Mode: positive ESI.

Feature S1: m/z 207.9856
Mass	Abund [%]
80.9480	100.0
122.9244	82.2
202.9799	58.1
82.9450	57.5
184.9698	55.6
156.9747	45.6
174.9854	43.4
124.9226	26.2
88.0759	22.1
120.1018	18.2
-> Reads as inorganic or metal-containing ion. RT = 14 s

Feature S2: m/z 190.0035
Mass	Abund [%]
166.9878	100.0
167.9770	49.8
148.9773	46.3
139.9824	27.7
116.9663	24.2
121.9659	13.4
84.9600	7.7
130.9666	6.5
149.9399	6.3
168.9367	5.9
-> Reads as inorganic or metal-containing ion. RT = 6 s

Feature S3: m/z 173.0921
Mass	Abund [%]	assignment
116.0706	100.0	C5H10NO2+ loss of C2H3NO
70.0654	37.3	C4H8N+ loss of C3H5NO3
173.0919	34.5	precursor
149.9405	11.0
58.0656	9.7	C3H8N+ loss of C4H5NO3
155.0815	7.9	C7H11N2O2+ loss of H2O
127.0866	7.1	C6H11N2O+ loss of CH2O2
128.9507	5.1
156.1018	4.7
114.0914	4.2	C6H12NO+ loss of CHNO2
-> Likely Glycyl-L-proline, NCC(=O)N1CCCC1C(=O)O or a close isomer (C7H12N2O3, [M+H]+). RT = 19 s.
Ranked candidates for C7H12N2O3 [M+H]+: Glycyl-L-proline, NCC(=O)N1CCCC1C(=O)O, p=0.84; something else, p=0.16

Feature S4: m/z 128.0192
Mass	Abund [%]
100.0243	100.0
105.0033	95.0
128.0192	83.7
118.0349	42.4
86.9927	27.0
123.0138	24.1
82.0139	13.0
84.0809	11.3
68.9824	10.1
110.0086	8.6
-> Probably not a sample metabolite as such: magnesium adduct ion, MgC3H6NO3+. RT = 13 s

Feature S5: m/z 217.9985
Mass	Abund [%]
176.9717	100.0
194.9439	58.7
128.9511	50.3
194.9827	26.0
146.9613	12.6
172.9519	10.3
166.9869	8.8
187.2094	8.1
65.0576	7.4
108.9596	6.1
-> Reads as inorganic or metal-containing ion. RT = 7 s

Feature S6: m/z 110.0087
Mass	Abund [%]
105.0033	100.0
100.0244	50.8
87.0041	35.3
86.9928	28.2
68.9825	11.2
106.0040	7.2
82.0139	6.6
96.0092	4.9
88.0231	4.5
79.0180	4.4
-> Probably not a sample metabolite as such: magnesium adduct ion, MgC3H4NO2+. RT = 14 s

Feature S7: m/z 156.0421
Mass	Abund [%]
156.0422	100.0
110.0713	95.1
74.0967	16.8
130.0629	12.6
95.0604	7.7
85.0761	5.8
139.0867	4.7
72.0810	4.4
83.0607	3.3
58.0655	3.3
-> Ion formula probably C3H11NO4P+. This spectrum alone may not be enough to confirm it. Much of the strong signal is not assigned to this ion. RT = 14 s

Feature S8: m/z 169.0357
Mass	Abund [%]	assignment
169.0357	100.0	precursor
141.0407	24.1	C4H5N4O2+ loss of CO
126.0298	20.8	C4H4N3O2+ loss of HNCO
151.0866	14.1
152.0092	7.7
98.0349	3.3	C3H4N3O+ loss of C2HNO2
123.0917	3.0
150.0551	2.8
69.0450	2.5	C3H5N2+ loss of C2N2O3
99.0189	2.0	C3H3N2O2+ loss of C2H2N2O
-> [M+H]+ of C5H4N4O3, probably Uric acid, O=c1[nH]c(=O)c2[nH]c(O)nc2[nH]1. RT = 21 s.
Ranked candidates for C5H4N4O3 [M+H]+: Uric acid, O=c1[nH]c(=O)c2[nH]c(O)nc2[nH]1, p=0.86; 2,4-dihydro-1H-pyrazolo[4,3-d]pyrimidine-3,5,7-trione, O=c1[nH]c(=O)c2[nH][nH]c(=O)c2[nH]1, p=0.04; something else, p=0.10

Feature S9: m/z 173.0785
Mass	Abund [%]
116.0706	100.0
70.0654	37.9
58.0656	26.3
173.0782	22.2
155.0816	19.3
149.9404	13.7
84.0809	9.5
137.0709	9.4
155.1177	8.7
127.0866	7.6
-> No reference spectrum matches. No formula scored well. Low-mass fragments fit 127.0866 C6H11N2O+, 116.0706 C5H10NO2+, 70.0654 C4H8N+. RT = 18 s

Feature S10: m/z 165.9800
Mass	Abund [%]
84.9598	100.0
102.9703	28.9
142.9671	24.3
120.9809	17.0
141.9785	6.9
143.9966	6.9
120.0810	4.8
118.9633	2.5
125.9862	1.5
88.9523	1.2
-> Reads as inorganic or metal-containing ion. RT = 10 s

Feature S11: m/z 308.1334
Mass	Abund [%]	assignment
290.1230	100.0	C12H20NO7+ loss of H2O
272.1126	47.7	C12H18NO6+ loss of 2 H2O
308.1335	45.4	precursor
111.0441	33.9	C6H7O2+ loss of C6H15NO6
196.0968	27.4	C10H14NO3+ loss of C2H8O5
100.0757	15.7	C5H10NO+
101.0597	14.1	C5H9O2+
112.0757	13.9	C6H10NO+ loss of C6H12O7
244.1180	13.4	C11H18NO5+ loss of CH2O2 + H2O
254.1023	11.1	C12H16NO5+ loss of 3 H2O
-> Ion formula probably C12H22NO8+. This scan alone may not settle the call. RT = 21 s

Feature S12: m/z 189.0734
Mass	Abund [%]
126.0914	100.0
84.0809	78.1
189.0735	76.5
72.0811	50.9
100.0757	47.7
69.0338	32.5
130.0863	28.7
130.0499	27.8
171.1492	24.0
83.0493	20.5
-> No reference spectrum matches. No formula scored well. Low-mass fragments fit 130.0499 C5H8NO3+, 84.0809 C5H10N+. RT = 19 s

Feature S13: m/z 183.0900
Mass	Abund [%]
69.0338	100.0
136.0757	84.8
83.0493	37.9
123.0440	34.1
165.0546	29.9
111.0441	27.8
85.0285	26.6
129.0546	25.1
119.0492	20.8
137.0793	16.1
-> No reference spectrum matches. Ranked ion formulas (unconfirmed): C5H16N2O3P+, score 0.37. Low-mass fragments fit 136.0757 C8H10NO+, 129.0546 C6H9O3+, 123.0440 C7H7O2+, 111.0441 C6H7O2+. RT = 19 s

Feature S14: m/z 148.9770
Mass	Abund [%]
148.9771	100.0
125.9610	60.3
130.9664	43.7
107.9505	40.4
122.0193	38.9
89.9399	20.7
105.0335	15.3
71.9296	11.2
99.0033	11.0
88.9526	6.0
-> Reads as inorganic or metal-containing ion. RT = 7 s

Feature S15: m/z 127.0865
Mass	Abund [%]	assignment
84.0809	100.0	C5H10N+ loss of HNCO
127.0866	80.1	precursor
109.0761	68.4	C6H9N2+ loss of H2O
108.0444	26.9
84.0151	17.4
93.0203	11.7
100.0243	10.8
82.0653	10.1	C5H8N+ loss of CH3NO
105.0033	9.8
84.9597	7.1
-> C6H11N2O+; most likely C6H10N2O as [M+H]+. No structure assigned. RT = 18 s

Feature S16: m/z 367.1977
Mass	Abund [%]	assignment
70.0654	100.0	C4H8N+
127.0866	78.3	C6H11N2O+
155.0816	60.3	C7H11N2O2+
173.0922	46.4	C7H13N2O3+ loss of C10H14N2O2
270.1446	43.9	C12H20N3O4+ loss of C5H7NO
213.1235	43.6	C10H17N2O3+ loss of C7H10N2O2
367.1977	31.7	precursor
126.0550	26.7	C6H8NO2+
98.0601	24.1	C5H8NO+
252.1342	15.2	C12H18N3O3+ loss of C5H9NO2
-> [M+H]+ of C17H26N4O5; a weak lead is NCC(=O)N1CCCC1C(=O)N1CCCC1C(=O)N1CCCC1C(=O)O or something close to it. Class: Polypeptides. RT = 23 s.
Ranked candidates for C17H26N4O5 [M+H]+: NCC(=O)N1CCCC1C(=O)N1CCCC1C(=O)N1CCCC1C(=O)O, p=0.63; something else, p=0.37

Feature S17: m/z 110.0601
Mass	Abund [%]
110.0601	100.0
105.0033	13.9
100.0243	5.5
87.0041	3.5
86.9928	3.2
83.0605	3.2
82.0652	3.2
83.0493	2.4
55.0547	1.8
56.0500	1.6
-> Composition C6H8NO+; not identified further. Another ion of the same compound would help confirm this. RT = 16 s

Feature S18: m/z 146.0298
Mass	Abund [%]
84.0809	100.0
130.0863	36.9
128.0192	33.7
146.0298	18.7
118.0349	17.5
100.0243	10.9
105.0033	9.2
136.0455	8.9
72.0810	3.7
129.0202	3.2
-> Probably not a sample metabolite as such: magnesium adduct ion, MgC3H8NO4+. RT = 13 s

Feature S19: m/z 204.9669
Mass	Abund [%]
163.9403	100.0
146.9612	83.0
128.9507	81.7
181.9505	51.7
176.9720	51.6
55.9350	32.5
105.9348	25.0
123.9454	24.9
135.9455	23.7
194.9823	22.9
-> Reads as inorganic or metal-containing ion. RT = 8 s

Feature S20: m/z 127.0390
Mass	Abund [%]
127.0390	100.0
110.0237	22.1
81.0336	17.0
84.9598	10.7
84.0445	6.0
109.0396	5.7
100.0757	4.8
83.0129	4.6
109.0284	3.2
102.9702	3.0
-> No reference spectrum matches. No formula scored well. Precursor loses H2O to 109.0284, CH2O2 to 81.0336. Low-mass fragments fit 109.0284 C6H5O2+, 83.0129 C4H3O2+, 81.0336 C5H5O+. RT = 23 s

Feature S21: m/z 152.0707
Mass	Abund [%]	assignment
134.0601	100.0	C8H8NO+ loss of H2O
152.0706	59.6	precursor
106.0652	21.2	C7H8N+ loss of CH2O2
128.0193	8.1
129.0309	6.2
120.0255	5.4
135.0635	4.9
80.0497	4.1	C5H6N+ loss of C3H4O2
56.0500	3.9
110.0350	3.7
-> Composition C8H10NO2+; not identified further. This scan alone may not settle the call. RT = 19 s.
Ranked candidates for C8H11NO3 [M+H-H2O]+: pyridoxine, Cc1ncc(CO)c(CO)c1O, p=0.30; something else, p=0.70

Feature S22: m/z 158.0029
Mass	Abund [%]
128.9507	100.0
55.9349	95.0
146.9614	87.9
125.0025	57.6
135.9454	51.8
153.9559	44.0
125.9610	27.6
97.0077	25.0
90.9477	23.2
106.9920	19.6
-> Reads as inorganic or metal-containing ion. RT = 10 s

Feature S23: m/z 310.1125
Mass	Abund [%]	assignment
121.0284	100.0	C7H5O2+ loss of C4H15NO7
274.0920	94.7	C11H16NO7+ loss of 2 H2O
167.0340	74.4	C8H7O4+ loss of C3H13NO5
197.0445	57.7	C9H9O5+ loss of C2H11NO4
291.1263	40.3
60.0448	39.5	C2H6NO+
179.0341	37.6	C9H7O4+ loss of C2H13NO5
146.0813	28.9	C6H12NO3+ loss of C5H8O6
112.0393	28.7	C5H6NO2+ loss of C6H14O7
101.0598	28.6	C5H9O2+
-> [M+H]+ of C11H19NO9; best candidate, uncertain: N-acetylneuraminate, CC(=O)NC1C(O)CC(O)(C(=O)O)OC1C(O)C(O)CO. RT = 20 s.
Ranked candidates for C11H19NO9 [M+H]+: N-acetylneuraminate, CC(=O)NC1C(O)CC(O)(C(=O)O)OC1C(O)C(O)CO, p=0.65; Aceneuramic acid, CC(=O)NC(C(O)CC(=O)C(=O)O)C(O)C(O)C(O)CO, p=0.06; something else, p=0.29

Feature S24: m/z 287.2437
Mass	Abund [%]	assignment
100.0757	100.0	C5H10NO+ from *CCCNC(C)=O
171.1492	92.5	C9H19N2O+ from *CCCCNCCCNC(C)=O
287.2433	18.4	precursor
154.0863	10.0	C8H12NO2+ loss of C6H19N3
96.9218	6.8
112.8958	6.6
172.0968	5.8
180.9038	4.9
171.1140	4.0
114.0913	3.8
-> [M+H]+ of C14H30N4O2, probably N1,N12-Diacetylspermine, CC(=O)NCCCNCCCCNCCCNC(C)=O. Class: Carboximidic acids and derivatives. RT = 17 s.
Ranked candidates for C14H30N4O2 [M+H]+: N1,N12-Diacetylspermine, CC(=O)NCCCNCCCCNCCCNC(C)=O, p=0.71; something else, p=0.29

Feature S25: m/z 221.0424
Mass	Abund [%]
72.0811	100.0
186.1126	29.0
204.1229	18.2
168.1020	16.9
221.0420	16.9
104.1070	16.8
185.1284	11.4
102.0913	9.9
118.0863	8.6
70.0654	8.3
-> Ion formula probably C6H14KO6+. Another ion of the same compound would help confirm this. Much of the strong signal is not assigned to this ion. RT = 16 s

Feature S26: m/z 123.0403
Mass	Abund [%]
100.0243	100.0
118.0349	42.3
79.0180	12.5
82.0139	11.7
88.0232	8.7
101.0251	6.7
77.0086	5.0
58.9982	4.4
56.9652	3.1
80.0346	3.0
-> Probably not a sample metabolite as such: magnesium adduct ion, MgC4H7N2O+. RT = 13 s

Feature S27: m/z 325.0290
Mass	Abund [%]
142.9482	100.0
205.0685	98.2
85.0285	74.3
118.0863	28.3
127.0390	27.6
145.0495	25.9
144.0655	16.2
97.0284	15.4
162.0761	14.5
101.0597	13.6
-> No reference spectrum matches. No formula scored well. Low-mass fragments fit 127.0390 C6H7O3+, 118.0863 C5H12NO2+, 101.0597 C5H9O2+, 97.0284 C5H5O2+, 85.0285 C4H5O2+. RT = 19 s

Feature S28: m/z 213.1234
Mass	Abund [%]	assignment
70.0654	100.0	C4H8N+ loss of C6H9NO3
213.1234	42.2	precursor
116.0706	27.6	C5H10NO2+ loss of C5H7NO
156.9748	6.8
177.0659	6.7
174.9853	6.6
195.0762	6.2
182.9904	5.8
201.0009	4.3
72.0811	2.4
-> Likely Pro-Pro, O=C(O)C1CCCN1C(=O)C1CCCN1 or a close isomer (C10H16N2O3, [M+H]+). This scan alone may not settle the call. RT = 18 s.
Ranked candidates for C10H16N2O3 [M+H]+: Pro-Pro, O=C(O)C1CCCN1C(=O)C1CCCN1, p=0.72; something else, p=0.28

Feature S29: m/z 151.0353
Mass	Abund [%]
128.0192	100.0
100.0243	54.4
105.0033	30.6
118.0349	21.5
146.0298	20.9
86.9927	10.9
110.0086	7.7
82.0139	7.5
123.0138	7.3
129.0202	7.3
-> Probably not a sample metabolite as such: magnesium adduct ion, MgC5H7N2O2+. RT = 13 s

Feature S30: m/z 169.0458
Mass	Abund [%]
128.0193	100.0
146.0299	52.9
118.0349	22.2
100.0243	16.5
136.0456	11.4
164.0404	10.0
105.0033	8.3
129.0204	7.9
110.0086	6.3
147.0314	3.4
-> Probably not a sample metabolite as such: magnesium adduct ion, MgC5H9N2O3+. This scan alone may not settle the call. RT = 14 s

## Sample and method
Source: Homo sapiens
Acquired on: Q Exactive
Preparation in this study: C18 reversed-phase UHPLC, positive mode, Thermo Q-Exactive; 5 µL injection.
Time: waking
Method: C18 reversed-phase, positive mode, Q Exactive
Project: SEED - - part 1 Jan 2018
